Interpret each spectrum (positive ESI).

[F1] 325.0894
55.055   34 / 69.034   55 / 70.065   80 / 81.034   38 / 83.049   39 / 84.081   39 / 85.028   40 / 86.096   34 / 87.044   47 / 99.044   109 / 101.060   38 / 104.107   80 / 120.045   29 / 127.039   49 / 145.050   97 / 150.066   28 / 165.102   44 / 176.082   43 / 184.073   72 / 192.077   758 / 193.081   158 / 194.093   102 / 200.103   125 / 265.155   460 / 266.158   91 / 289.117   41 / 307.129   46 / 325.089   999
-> By mass alone: 145.050 C6H9O4+, 127.039 C6H7O3+, 104.107 C5H14NO+, 99.044 C5H7O2+, 87.044 C4H7O2+, 85.028 C4H5O2+, 84.081 C5H10N+, 83.049 C5H7O+, 70.065 C4H8N+, 69.034 C4H5O+. Observed at 30 s.

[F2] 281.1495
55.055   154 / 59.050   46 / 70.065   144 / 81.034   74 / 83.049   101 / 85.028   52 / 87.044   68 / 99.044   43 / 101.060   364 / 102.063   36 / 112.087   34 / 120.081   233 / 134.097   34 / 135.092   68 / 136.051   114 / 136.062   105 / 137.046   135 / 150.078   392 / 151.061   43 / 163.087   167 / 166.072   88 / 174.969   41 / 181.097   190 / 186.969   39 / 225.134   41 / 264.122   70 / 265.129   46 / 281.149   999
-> Ion C14H21N2O4+, likely [M+H]+ of C14H20N2O4; structure open. This scan alone may not settle the call. (p = 0.85). Observed at 30 s.
Annotated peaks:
55.055: C4H7+
59.050: C3H7O+
70.065: C4H8N+
81.034: C5H5O+
83.049: C5H7O+ (C9H14N2O3 lost)
85.028: C4H5O2+ (C10H16N2O2 lost)
87.044: C4H7O2+ (C10H14N2O2 lost)
99.044: C5H7O2+ (C9H14N2O2 lost)
101.060: C5H9O2+ (C9H12N2O2 lost)
120.081: C8H10N+ (C6H11NO4 lost)
134.097: C9H12N+ (C5H9NO4 lost)
135.092: C8H11N2+ (C6H10O4 lost)
163.087: C9H11N2O+ (C5H10O3 lost)
181.097: C9H13N2O2+ (C5H8O2 lost)
264.122: C14H18NO4+ (NH3 lost)
281.149: C14H21N2O4+ precursor
Structure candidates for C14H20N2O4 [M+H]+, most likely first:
Val-Tyr, CC(C)C(N)C(=O)NC(Cc1ccc(O)cc1)C(=O)O, p=17%
Tyrosyl-Valine, CC(C)C(NC(=O)C(N)Cc1ccc(O)cc1)C(=O)O, p=9%
none of these, p=74%

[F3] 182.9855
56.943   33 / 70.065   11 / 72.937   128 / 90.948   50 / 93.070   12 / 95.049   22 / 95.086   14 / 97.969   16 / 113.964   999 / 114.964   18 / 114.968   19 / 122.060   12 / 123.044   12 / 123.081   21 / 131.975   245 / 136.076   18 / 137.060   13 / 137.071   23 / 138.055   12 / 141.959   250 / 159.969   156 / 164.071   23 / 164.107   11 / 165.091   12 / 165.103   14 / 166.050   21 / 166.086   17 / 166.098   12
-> Likely inorganic or metal-containing ion. (p = 0.80). Observed at 30 s.

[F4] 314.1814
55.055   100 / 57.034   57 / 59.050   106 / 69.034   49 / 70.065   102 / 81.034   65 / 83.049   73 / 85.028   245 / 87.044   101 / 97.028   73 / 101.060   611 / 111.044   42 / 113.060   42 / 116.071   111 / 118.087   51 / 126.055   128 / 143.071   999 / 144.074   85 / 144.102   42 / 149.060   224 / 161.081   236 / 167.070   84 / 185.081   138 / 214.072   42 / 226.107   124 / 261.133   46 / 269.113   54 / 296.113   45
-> Ion C12H28NO8+, likely [M+NH4]+ of C12H24O8; structure open. (p = 0.79). Observed at 31 s.
Annotated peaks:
55.055: C4H7+
57.034: C3H5O+
59.050: C3H7O+
69.034: C4H5O+
81.034: C5H5O+
83.049: C5H7O+
85.028: C4H5O2+
87.044: C4H7O2+
97.028: C5H5O2+
101.060: C5H9O2+
111.044: C6H7O2+
113.060: C6H9O2+
143.071: C7H11O3+ (C5H17NO5 lost)
149.060: C9H9O2+ (C3H19NO6 lost)
161.081: C7H13O4+ (C5H15NO4 lost)
167.070: C9H11O3+ (C3H17NO5 lost)
185.081: C9H13O4+ (C3H15NO4 lost)
226.107: C11H16NO4+ (CH12O4 lost)
261.133: C12H21O6+ (2 H2O + NH3 lost)

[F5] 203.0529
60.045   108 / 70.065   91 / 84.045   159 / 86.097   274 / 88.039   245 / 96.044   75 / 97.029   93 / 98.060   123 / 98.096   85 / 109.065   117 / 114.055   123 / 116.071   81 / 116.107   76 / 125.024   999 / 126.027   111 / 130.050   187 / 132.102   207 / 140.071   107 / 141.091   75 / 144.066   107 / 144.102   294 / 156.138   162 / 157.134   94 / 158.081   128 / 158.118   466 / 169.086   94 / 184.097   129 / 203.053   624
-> By mass alone: 130.050 C5H8NO3+, 98.060 C5H8NO+, 96.044 C5H6NO+, 84.045 C4H6NO+, 60.045 C2H6NO+. Often a marker: 84.045 (glutamate or glutamine fragment); isomers are possible. Observed at 31 s.

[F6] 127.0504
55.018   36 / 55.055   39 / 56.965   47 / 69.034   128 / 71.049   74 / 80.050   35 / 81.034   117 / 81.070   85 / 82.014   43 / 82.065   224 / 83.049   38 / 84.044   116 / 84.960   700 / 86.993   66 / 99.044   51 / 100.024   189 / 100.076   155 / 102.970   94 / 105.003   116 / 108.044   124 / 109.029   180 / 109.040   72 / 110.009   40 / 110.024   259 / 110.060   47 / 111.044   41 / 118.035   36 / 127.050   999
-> The ion is C5H7N2O2+. Observed at 32 s.

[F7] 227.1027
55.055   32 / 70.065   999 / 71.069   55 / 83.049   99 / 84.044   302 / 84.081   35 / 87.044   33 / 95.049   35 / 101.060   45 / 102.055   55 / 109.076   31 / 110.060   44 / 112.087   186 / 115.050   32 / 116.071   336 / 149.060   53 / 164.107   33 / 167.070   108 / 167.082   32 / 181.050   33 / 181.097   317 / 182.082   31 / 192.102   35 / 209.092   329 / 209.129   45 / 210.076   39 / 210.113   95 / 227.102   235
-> [M+H]+ of C10H14N2O4; probably Cyclo(Pro-Glu), O=C(O)CCC1NC(=O)C2CCCN2C1=O or a near isomer. Class: Carboxylic acids and derivatives. (p = 0.72). Observed at 32 s.
Annotated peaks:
70.065: C4H8N+ (C6H7NO4 lost)
83.049: C5H7O+ (C5H8N2O3 lost)
84.044: C4H6NO+ (C6H9NO3 lost)
101.060: C5H9O2+ (C5H6N2O2 lost)
102.055: C4H8NO2+ (C6H7NO2 lost)
110.060: C6H8NO+ (C4H7NO3 lost)
116.071: C5H10NO2+ (C5H5NO2 lost)
149.060: C9H9O2+ (CH6N2O2 lost)
167.070: C9H11O3+ (CH4N2O lost)
181.097: C9H13N2O2+ (CH2O2 lost)
209.092: C10H13N2O3+ (H2O lost)
227.102: C10H15N2O4+ precursor
Structure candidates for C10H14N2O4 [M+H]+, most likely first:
Cyclo(Pro-Glu), O=C(O)CCC1NC(=O)C2CCCN2C1=O, p=72%
none of these, p=28%

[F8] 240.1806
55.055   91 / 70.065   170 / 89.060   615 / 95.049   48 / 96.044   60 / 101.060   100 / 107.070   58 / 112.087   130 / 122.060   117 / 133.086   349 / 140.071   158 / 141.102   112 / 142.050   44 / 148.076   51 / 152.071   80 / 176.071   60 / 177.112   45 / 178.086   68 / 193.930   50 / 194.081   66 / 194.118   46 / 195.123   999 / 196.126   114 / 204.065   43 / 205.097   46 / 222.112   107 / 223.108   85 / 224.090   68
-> Ion C10H26NO5+, likely [M+NH4]+ of C10H22O5; structure open. Class: Organooxygen compounds. This scan alone may not settle the call. (p = 0.88). Observed at 34 s.
Annotated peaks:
55.055: C4H7+ (C6H19NO5 lost)
89.060: C4H9O2+ (C6H17NO3 lost)
95.049: C6H7O+ (C4H19NO4 lost)
101.060: C5H9O2+ (C5H17NO3 lost)
107.070: C4H11O3+ (C6H15NO2 lost)
177.112: C8H17O4+ (C2H9NO lost)
195.123: C8H19O5+ (C2H7N lost)
Structure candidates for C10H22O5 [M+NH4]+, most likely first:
3,6,9,12-Tetraoxatetradecan-1-ol, CCOCCOCCOCCOCCO, p=39%
none of these, p=61%

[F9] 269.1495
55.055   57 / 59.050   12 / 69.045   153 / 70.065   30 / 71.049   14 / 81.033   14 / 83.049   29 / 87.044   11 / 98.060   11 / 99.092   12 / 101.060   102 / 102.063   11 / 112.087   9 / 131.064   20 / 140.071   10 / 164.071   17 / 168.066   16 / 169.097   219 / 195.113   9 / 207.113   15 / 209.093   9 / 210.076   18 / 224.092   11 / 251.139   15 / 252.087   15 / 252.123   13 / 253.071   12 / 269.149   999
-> Ion formula probably C13H21N2O4+. This scan alone may not settle the call. (p = 0.75). Observed at 35 s.
Annotated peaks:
55.055: C4H7+
59.050: C3H7O+
69.045: C3H5N2+
70.065: C4H8N+ (C9H13NO4 lost)
81.033: C5H5O+ (C8H16N2O3 lost)
83.049: C5H7O+ (C8H14N2O3 lost)
87.044: C4H7O2+ (C9H14N2O2 lost)
98.060: C5H8NO+ (C8H13NO3 lost)
99.092: C5H11N2+ (C8H10O4 lost)
101.060: C5H9O2+ (C8H12N2O2 lost)
140.071: C7H10NO2+ (C6H11NO2 lost)
164.071: C9H10NO2+ (C4H11NO2 lost)
168.066: C8H10NO3+ (C5H11NO lost)
169.097: C8H13N2O2+ (C5H8O2 lost)
195.113: C10H15N2O2+ (C3H6O2 lost)
207.113: C11H15N2O2+ (C2H6O2 lost)
209.093: C10H13N2O3+ (C3H8O lost)
210.076: C10H12NO4+ (C3H9N lost)
224.092: C11H14NO4+ (C2H7N lost)
251.139: C13H19N2O3+ (H2O lost)
252.123: C13H18NO4+ (NH3 lost)
269.149: C13H21N2O4+ precursor

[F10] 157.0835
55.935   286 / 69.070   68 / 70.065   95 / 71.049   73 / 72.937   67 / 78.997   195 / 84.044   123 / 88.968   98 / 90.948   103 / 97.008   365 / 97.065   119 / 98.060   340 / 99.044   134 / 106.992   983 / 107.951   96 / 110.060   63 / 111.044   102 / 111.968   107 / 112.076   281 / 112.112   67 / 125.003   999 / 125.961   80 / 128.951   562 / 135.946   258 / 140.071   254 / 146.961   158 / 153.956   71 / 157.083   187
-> Ion formula probably C6H14NaO3+. This scan alone may not settle the call. Some main peaks are unassigned, so the spectrum may be mixed. Observed at 35 s.

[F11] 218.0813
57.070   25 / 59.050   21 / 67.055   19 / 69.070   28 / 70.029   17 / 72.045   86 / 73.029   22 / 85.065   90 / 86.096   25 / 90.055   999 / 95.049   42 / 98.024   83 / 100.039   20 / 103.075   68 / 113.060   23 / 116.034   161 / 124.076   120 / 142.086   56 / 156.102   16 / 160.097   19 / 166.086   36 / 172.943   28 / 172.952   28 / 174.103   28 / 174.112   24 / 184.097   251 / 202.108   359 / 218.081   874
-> Ion formula probably C12H12NO3+. This ion alone may not settle the call. Observed at 36 s.

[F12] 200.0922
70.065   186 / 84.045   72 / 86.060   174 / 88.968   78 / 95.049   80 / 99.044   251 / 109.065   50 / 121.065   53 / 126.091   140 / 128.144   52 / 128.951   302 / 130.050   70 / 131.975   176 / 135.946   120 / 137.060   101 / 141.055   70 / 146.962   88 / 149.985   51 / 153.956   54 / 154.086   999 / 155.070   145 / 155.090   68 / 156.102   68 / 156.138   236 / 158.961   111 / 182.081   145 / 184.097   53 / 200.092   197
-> Ion formula probably C9H14NO4+. (p = 0.88). Observed at 36 s.
Annotated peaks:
70.065: C4H8N+ (C5H6O4 lost)
84.045: C4H6NO+ (C5H8O3 lost)
86.060: C4H8NO+ (C5H6O3 lost)
95.049: C6H7O+ (C3H7NO3 lost)
99.044: C5H7O2+ (C4H7NO2 lost)
109.065: C7H9O+ (C2H5NO3 lost)
121.065: C8H9O+ (CH5NO3 lost)
126.091: C7H12NO+ (C2H2O3 lost)
130.050: C5H8NO3+ (C4H6O lost)
137.060: C8H9O2+ (CH5NO2 lost)
141.055: C7H9O3+ (C2H5NO lost)
154.086: C8H12NO2+ (CH2O2 lost)
155.070: C8H11O3+ (CH3NO lost)
156.102: C8H14NO2+ (CO2 lost)
182.081: C9H12NO3+ (H2O lost)
200.092: C9H14NO4+ precursor

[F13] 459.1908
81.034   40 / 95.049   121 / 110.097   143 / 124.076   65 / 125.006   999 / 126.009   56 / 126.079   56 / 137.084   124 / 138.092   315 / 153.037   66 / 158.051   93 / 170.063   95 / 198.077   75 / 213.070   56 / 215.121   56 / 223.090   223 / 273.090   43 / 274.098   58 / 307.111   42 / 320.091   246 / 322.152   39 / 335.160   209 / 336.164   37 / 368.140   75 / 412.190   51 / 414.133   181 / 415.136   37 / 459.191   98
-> Ion C19H31N4O7S+, likely [M+H]+ of C19H30N4O7S; structure open. (p = 0.75). Observed at 38 s.
Annotated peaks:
95.049: C6H7O+
110.097: C7H12N+
124.076: C7H10NO+
125.006: C6H5OS+
137.084: C8H11NO+•
138.092: C8H12NO+
153.037: C8H9OS+
170.063: C8H12NOS+
198.077: C9H12NO4+
215.121: C10H19N2OS+
223.090: C11H15N2OS+
273.090: C11H17N2O4S+ (C8H14N2O3 lost)
307.111: C15H19N2O3S+ (C4H12N2O4 lost)
320.091: C11H18N3O6S+ (C8H13NO lost)
335.160: C17H23N2O5+ (C2H8N2O2S lost)
414.133: C17H24N3O7S+ (C2H7N lost)
459.191: C19H31N4O7S+ precursor

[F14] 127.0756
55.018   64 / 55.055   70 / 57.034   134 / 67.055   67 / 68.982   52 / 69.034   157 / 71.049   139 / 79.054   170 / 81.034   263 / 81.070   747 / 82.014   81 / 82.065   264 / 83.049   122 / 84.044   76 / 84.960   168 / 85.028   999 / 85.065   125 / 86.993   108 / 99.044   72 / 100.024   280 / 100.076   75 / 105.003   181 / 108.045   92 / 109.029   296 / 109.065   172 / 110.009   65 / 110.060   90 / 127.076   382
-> Ion C7H11O2+, likely [M+H]+ of C7H10O2; structure open. (p = 0.84). Observed at 38 s.
Annotated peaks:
55.018: C3H3O+ (C4H8O lost)
55.055: C4H7+ (C3H4O2 lost)
57.034: C3H5O+ (C4H6O lost)
67.055: C5H7+ (C2H4O2 lost)
69.034: C4H5O+ (C3H6O lost)
71.049: C4H7O+ (C3H4O lost)
79.054: C6H7+ (CH4O2 lost)
81.034: C5H5O+ (C2H6O lost)
81.070: C6H9+ (CH2O2 lost)
83.049: C5H7O+ (C2H4O lost)
85.028: C4H5O2+ (C3H6 lost)
85.065: C5H9O+ (C2H2O lost)
99.044: C5H7O2+ (C2H4 lost)
109.065: C7H9O+ (H2O lost)
127.076: C7H11O2+ precursor

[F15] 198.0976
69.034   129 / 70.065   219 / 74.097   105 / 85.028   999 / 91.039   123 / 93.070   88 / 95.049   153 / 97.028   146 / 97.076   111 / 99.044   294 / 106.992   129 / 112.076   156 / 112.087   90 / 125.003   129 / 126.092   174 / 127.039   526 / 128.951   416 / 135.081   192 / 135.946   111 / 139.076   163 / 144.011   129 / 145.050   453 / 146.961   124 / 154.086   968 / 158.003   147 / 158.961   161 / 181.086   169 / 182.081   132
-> Ion formula probably C6H16NO6+. Observed at 40 s.
